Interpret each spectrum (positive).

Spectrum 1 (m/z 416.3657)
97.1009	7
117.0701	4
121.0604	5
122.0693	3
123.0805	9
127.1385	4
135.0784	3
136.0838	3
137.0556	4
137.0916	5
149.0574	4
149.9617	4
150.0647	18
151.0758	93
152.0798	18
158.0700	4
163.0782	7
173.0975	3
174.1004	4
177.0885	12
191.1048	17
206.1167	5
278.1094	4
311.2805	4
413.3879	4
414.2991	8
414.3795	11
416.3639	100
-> Low-mass fragments fit 151.0758 C9H11O2+, 123.0805 C8H11O+, 97.1009 C7H13+. RT = 9.4 min

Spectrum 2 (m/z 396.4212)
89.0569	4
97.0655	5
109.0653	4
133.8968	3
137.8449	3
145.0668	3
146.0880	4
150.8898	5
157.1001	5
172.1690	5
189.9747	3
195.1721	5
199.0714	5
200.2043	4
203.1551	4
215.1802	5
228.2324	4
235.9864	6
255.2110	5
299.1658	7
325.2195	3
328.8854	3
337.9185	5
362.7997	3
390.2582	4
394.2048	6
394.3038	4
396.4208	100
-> Tentative composition C26H54NO+. A better scan would help confirm this. RT = 9.4 min

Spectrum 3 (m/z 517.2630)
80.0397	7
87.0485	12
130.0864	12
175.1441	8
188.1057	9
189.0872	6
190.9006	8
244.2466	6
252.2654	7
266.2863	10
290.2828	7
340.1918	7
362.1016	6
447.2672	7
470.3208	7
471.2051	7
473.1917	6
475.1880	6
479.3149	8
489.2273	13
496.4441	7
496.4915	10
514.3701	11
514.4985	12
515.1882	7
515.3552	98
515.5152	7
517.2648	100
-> Low-mass fragments fit 130.0864 C6H12NO2+. RT = 9.4 min

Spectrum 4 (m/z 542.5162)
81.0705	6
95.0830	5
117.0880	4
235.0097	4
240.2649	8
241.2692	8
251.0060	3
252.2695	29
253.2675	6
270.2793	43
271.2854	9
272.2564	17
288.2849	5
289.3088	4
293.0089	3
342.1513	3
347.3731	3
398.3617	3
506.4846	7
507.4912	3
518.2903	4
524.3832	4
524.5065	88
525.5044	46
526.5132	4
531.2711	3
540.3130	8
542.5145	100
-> The ion is C33H68NO4+. A better scan would help confirm this. RT = 9.4 min

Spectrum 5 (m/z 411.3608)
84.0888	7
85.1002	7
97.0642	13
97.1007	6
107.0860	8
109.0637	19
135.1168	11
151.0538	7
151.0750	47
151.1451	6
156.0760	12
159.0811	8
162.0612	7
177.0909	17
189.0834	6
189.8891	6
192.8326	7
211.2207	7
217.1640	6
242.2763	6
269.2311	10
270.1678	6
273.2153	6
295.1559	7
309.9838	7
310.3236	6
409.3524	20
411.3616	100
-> Tentative composition C29H47O+. A better scan would help confirm this. RT = 9.4 min

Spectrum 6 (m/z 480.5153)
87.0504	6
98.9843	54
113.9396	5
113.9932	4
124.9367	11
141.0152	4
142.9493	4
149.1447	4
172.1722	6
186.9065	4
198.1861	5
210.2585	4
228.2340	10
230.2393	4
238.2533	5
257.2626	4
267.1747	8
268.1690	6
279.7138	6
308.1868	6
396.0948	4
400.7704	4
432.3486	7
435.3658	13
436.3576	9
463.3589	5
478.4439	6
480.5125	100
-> Tentative composition C32H66NO+. A better scan would help confirm this. RT = 9.4 min

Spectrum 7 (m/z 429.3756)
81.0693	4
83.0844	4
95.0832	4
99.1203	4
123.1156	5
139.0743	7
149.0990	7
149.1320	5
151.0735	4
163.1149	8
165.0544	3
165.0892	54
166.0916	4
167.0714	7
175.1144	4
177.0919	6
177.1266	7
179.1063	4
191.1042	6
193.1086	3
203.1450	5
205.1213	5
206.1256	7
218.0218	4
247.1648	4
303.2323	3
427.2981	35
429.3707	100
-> The ion is C29H49O2+. A better scan would help confirm this. RT = 9.4 min

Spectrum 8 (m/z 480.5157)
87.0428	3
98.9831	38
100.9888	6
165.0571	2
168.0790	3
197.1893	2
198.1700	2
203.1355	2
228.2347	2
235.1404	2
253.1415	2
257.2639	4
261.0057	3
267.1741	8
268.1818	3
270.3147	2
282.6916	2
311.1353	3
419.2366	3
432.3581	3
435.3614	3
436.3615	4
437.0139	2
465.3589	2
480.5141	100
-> Tentative composition C32H66NO+. A better scan would help confirm this. RT = 9.4 min

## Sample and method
Source: Homo sapiens
MS platform: maXis impact HD
Study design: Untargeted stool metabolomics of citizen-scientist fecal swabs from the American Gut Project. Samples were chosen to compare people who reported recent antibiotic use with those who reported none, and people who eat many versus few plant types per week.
Extract: 90% ethanol-water
Method: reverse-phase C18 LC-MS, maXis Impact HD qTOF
Material: stool (fecal swab)
Title: American Gut Phase 1 - Metabolomics
Tags: human, stool, fecal, metabolome
